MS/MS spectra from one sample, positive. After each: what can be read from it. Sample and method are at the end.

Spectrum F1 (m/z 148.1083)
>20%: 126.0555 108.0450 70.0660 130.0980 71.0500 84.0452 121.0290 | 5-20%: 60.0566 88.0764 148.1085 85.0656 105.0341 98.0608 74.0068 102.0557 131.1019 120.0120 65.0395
Neutral losses: H2O to 130.0980. Peaks explained: 130.0980 C5H12N3O+, 102.0557 C4H8NO2+, 88.0764 C4H10NO+, 84.0452 C4H6NO+, 71.0500 C4H7O+, 70.0660 C4H8N+. C5H14N3O2+; most likely C5H13N3O2 as [M+H]+. No structure assigned. Observed at 0.9 min.

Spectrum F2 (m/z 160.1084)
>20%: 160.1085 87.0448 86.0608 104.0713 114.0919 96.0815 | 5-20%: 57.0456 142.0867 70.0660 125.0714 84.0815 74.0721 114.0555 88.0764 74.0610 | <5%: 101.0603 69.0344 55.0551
Neutral losses: H2O + NH3 to 125.0714. Main product ions: 104.0713 C4H10NO2+, 87.0448 C4H7O2+, 86.0608 C4H8NO+. Tentatively 4-[(N'-methylcarbamimidoyl)amino]butanoic acid, CN=C(N)NCCCC(=O)O (C6H13N3O2, [M+H]+). (p = 0.58). Observed at 1.0 min.
Structure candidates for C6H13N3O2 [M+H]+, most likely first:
- 0.58 4-[(N'-methylcarbamimidoyl)amino]butanoic acid, CN=C(N)NCCCC(=O)O
- 0.42 something else

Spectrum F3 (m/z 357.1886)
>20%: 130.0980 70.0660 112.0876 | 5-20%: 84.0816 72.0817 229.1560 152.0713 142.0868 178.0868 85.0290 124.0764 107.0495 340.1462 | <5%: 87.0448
Small ions: 152.0713 C8H10NO2+, 142.0868 C7H12NO2+, 130.0980 C5H12N3O+, 112.0876 C5H10N3+, 84.0816 C5H10N+. Observed at 1.0 min.

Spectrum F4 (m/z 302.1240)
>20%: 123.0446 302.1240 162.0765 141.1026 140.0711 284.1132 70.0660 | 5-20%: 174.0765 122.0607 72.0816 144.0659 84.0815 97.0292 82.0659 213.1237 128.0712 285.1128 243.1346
Neutral losses: H2O to 284.1132, C6H10O5 to 140.0711, C6H12O6 to 122.0607. Fragments: 174.0765 C7H12NO4+, 162.0765 C6H12NO4+, 140.0711 C7H10NO2+, 123.0446 C7H7O2+, 122.0607 C7H8NO+, 70.0660 C4H8N+. Tentatively O=CC(NCc1ccc(O)cc1O)C(O)C(O)C(O)CO or a related isomer (C13H19NO7, [M+H]+). (p = 0.50). Observed at 1.0 min.
Structure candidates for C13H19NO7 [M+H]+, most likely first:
- 0.42 O=CC(NCc1ccc(O)cc1O)C(O)C(O)C(O)CO
- 0.58 something else

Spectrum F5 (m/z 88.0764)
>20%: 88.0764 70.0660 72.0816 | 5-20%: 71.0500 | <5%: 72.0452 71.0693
Neutral losses: NH3 to 71.0500, H2O to 70.0660. Small ions: 72.0816 C4H10N+, 72.0452 C3H6NO+. Observed at 0.9 min.

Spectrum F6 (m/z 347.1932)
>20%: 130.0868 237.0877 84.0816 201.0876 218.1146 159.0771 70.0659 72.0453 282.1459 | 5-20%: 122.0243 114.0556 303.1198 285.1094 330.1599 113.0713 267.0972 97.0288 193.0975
Small ions: 159.0771 C6H11N2O3+, 130.0868 C6H12NO2+, 114.0556 C5H8NO2+, 84.0816 C5H10N+, 70.0659 C4H8N+. Observed at 0.9 min.

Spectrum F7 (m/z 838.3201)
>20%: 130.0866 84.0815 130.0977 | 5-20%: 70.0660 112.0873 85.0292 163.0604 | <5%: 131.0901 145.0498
Small ions: 130.0866 C6H12NO2+, 112.0873 C5H10N3+, 85.0292 C4H5O2+, 84.0815 C5H10N+, 70.0660 C4H8N+. Observed at 0.9 min.

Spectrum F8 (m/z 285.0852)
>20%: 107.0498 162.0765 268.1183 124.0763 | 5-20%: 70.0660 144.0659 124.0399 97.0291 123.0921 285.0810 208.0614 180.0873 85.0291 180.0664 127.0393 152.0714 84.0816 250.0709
Neutral losses: C2H8NO4P to 144.0659. Small ions: 144.0659 C6H10NO3+, 124.0763 C7H10NO+, 124.0399 C6H6NO2+, 107.0498 C7H7O+, 97.0291 C5H5O2+. Observed at 0.9 min.

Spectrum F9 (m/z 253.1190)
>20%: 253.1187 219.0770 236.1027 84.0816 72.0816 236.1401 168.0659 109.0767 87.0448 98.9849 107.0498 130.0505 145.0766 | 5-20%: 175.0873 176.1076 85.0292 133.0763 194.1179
Best ion formula, uncertain: C12H17N2O4+. (p = 0.58). Observed at 0.9 min.

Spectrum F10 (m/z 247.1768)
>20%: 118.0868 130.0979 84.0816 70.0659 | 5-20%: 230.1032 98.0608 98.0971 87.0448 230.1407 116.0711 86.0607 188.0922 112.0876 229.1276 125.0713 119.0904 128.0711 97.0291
Small ions: 130.0979 C5H12N3O+, 118.0868 C5H12NO2+, 98.0608 C5H8NO+, 84.0816 C5H10N+, 70.0659 C4H8N+. Formula candidates: C10H23N4O3+ (score 0.39, explains 73%). Observed at 1.0 min.

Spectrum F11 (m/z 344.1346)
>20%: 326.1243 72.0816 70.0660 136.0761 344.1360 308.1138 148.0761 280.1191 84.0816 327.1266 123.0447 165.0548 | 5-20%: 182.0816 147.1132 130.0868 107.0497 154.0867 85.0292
Neutral losses: H2O to 326.1243, 2 H2O to 308.1138, CH2O2 + H2O to 280.1191, C6H10O5 to 182.0816. Fragments: 326.1243 C15H20NO7+, 136.0761 C8H10NO+, 72.0816 C4H10N+, 70.0660 C4H8N+. Likely N-Fructosyl tyrosine, O=C(O)C(Cc1ccc(O)cc1)NCC1(O)OC(CO)C(O)C1O or a close isomer (C15H21NO8, [M+H]+). Class: Carboxylic acids and derivatives. (p = 0.80). Observed at 1.0 min.
Structure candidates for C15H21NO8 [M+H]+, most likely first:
- 0.20 N-Fructosyl tyrosine, O=C(O)C(Cc1ccc(O)cc1)NCC1(O)OC(CO)C(O)C1O
- 0.14 N-(1-deoxy-fructopyranos-1-yl)-tyrosine betaine, O=C(O)C(Cc1ccc(O)cc1)NCC1(O)OCC(O)C(O)C1O
- 0.06 O=C(O)C(Cc1ccc(O)cc1)NC1(CO)OC(CO)C(O)C1O
- 0.05 O=C(O)C(Cc1ccc(O)cc1)NCC(=O)C(O)C(O)C(O)CO
- 0.04 NC(Cc1ccc(O)cc1)C(=O)OCC1(O)OC(CO)C(O)C1O
- 0.51 something else

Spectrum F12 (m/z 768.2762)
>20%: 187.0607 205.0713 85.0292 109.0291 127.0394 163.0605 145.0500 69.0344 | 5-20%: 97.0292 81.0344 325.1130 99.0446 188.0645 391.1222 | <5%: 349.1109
Tentatively CC(=O)OCC1OC(O)C(O)C(OC2OC(CO)C(O)C(OC3OC(CO)C(O)C(OC(C)=O)C3OC3OC(CO)C(O)C(O)C3O)C2O)C1O or a related isomer (C28H46O23, [M+NH4]+). (p = 0.51). Observed at 0.9 min.

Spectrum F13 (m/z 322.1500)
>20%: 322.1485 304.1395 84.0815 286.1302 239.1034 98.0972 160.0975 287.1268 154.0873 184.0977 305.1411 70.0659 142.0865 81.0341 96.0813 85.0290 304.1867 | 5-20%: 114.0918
Neutral losses: H2O to 304.1395, 2 H2O to 286.1302, C6H10O5 to 160.0975, C6H12O6 to 142.0865. Small ions: 160.0975 C7H14NO3+, 154.0873 C8H12NO2+, 98.0972 C6H12N+, 84.0815 C5H10N+, 70.0659 C4H8N+. Observed at 0.9 min.

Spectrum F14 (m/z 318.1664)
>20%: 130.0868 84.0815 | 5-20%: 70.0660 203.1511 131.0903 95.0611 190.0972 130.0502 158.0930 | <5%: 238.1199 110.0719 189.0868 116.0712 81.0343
Main product ions: 130.0868 C6H12NO2+, 84.0815 C5H10N+. Best ion formula, uncertain: C13H24N3O6+. (p = 0.65). Observed at 0.9 min.

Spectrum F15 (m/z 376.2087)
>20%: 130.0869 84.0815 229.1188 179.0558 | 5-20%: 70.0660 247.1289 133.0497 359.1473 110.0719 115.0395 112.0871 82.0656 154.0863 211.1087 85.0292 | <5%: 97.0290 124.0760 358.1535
Small ions: 130.0869 C6H12NO2+, 115.0395 C5H7O3+, 110.0719 C5H8N3+, 84.0815 C5H10N+, 70.0660 C4H8N+. Formula candidates: C16H30N3O7+ (score 0.41, explains 76%). Observed at 0.9 min.

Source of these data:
Species: Cyrtopodium glutiniferum
Acquired on: Q Exactive Plus
Preparation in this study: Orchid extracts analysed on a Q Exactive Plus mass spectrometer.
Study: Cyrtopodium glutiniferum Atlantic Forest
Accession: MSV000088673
